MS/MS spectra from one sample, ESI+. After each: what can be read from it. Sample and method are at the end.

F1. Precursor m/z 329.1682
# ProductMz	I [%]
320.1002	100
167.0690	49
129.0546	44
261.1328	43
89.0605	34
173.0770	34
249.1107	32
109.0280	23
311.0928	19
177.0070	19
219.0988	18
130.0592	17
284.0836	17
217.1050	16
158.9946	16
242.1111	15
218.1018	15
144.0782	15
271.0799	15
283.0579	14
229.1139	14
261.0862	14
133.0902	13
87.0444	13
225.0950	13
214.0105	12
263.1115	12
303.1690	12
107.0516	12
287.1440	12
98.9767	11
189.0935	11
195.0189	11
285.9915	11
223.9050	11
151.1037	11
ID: Fragments with one fitting formula: 89.0605 C4H9O2+, 87.0444 C4H7O2+. Possible markers: 89.0605 (polyethylene glycol unit). Retention 2.7 min.

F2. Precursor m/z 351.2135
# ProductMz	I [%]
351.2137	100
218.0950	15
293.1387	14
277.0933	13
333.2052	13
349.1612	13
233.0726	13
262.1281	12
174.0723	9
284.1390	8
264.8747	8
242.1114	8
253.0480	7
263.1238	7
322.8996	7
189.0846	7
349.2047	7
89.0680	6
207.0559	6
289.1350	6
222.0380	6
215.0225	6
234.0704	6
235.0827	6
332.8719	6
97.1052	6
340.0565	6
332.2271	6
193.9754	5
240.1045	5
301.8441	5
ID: Ion formula probably C18H32NaO5+. This spectrum alone may not be enough to confirm it. Retention 3.4 min.

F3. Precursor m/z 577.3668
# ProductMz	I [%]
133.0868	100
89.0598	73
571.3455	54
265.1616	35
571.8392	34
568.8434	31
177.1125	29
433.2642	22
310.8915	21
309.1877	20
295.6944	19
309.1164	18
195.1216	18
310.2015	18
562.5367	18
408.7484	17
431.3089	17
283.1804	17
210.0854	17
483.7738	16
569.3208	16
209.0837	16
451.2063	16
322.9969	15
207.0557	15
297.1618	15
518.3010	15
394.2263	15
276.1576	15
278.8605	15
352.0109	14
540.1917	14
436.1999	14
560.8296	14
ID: Losses from the precursor: C6H10O4 to 431.3089. Fragments with one fitting formula: 89.0598 C4H9O2+. Possible markers: 89.0598 (polyethylene glycol unit). Retention 3.6 min.

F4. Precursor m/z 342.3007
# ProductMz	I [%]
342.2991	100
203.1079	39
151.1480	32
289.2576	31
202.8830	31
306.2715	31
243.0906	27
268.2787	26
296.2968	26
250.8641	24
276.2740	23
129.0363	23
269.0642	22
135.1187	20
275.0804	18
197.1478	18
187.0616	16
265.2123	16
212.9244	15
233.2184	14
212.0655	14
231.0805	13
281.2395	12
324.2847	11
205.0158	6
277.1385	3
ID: Ion formula probably C20H40NO3+. Much of the strong signal is not assigned to this ion. Retention 5.6 min.

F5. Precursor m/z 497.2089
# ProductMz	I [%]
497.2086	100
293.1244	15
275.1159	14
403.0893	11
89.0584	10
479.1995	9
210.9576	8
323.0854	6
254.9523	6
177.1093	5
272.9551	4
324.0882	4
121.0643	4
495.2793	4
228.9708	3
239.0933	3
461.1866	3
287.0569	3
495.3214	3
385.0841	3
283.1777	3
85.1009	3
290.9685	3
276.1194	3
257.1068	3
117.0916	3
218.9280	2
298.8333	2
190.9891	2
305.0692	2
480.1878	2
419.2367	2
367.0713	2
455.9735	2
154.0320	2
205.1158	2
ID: Losses from the precursor: H2O to 479.1995, 2 H2O to 461.1866. Fragments with one fitting formula: 89.0584 C4H9O2+, 85.1009 C6H13+. Possible markers: 89.0584 (polyethylene glycol unit). Retention 6.2 min.

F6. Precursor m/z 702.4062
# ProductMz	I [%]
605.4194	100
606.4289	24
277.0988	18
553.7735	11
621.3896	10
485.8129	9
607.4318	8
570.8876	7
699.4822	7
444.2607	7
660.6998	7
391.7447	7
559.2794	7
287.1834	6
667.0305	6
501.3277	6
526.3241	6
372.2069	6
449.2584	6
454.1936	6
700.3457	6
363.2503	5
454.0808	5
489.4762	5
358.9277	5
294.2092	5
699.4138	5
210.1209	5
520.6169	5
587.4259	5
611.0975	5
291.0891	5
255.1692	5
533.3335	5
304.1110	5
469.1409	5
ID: Formula candidates: C35H60NO13+ (score 0.10, explains 66%). Retention 6.4 min.

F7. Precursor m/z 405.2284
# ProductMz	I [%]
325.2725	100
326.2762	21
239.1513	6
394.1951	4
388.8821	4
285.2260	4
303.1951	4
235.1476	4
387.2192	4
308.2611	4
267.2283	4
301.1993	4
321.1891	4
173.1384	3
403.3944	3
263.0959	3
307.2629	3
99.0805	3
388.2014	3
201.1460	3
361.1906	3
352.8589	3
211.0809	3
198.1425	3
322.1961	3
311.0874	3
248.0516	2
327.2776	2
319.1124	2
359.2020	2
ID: Losses from the precursor: SO3 to 325.2725. Retention 6.5 min.

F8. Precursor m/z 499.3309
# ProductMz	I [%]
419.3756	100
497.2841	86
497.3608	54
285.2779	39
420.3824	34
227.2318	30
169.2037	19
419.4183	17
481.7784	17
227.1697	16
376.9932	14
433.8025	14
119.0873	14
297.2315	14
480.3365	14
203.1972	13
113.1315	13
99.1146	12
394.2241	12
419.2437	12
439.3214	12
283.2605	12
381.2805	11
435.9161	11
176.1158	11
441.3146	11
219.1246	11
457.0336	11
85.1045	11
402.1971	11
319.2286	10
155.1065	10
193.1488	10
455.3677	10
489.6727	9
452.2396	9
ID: Losses from the precursor: SO3 to 419.3756. Fragments with one fitting formula: 113.1315 C8H17+. Retention 7.4 min.

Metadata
Organism: Homo sapiens
Instrument: maXis
Clinical group: healthy
Material: facial skin swab
Extract: ethanol-water 1:1
Method: C18 reverse phase, ESI positive, maXis
Dataset: Shiseido skin samples
Keywords: skin, beauty products
Repository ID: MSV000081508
